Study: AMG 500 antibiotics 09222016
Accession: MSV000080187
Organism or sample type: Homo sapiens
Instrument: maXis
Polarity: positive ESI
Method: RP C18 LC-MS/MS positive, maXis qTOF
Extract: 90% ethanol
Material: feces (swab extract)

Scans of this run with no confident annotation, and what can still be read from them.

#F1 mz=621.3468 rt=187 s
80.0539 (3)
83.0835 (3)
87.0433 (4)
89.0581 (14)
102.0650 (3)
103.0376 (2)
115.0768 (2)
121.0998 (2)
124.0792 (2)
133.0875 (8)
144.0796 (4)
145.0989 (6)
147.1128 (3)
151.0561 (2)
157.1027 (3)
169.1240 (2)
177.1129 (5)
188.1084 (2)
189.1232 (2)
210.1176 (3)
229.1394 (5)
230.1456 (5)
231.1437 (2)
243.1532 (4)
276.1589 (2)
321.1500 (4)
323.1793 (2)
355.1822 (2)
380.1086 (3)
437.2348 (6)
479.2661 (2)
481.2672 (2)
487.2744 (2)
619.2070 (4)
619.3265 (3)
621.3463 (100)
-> Fragments with one fitting formula: 144.0796 C10H10N+, 121.0998 C9H13+, 103.0376 C4H7O3+, 102.0650 C3H8N3O+, 87.0433 C4H7O2+.

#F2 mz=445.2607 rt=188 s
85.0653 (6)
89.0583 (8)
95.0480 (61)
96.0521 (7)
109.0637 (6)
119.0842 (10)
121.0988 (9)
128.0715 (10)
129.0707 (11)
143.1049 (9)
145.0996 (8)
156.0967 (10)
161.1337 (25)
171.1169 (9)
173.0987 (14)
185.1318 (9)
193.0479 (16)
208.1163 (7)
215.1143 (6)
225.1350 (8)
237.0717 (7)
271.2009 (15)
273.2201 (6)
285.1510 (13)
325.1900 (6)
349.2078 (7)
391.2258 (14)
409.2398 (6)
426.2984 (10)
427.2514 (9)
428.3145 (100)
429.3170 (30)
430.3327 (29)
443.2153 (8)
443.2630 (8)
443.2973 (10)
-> Precursor loses 3 H2O to 391.2258. Fragments with one fitting formula: 145.0996 C11H13+, 119.0842 C9H11+.

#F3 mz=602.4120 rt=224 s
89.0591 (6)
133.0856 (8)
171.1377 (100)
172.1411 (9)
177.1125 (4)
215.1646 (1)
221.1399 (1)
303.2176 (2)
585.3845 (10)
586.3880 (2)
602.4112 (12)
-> Best ion formula, uncertain: C28H60NO12+. A better scan would help confirm this.
Peak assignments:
  89.0591 = C4H9O2+
  133.0856 = C6H13O3+
  171.1377 = C10H19O2+
  602.4112 = precursor
Ranked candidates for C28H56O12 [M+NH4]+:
  CCCCCCCC(=O)OCCOCCOCCOCCOCCOCCOCCOCCOCCOCCO 26%
  CCCCC(CC)C(=O)OCCOCCOCCOCCOCCOCCOCCOCCOCCOCCO 8%
  other 66%
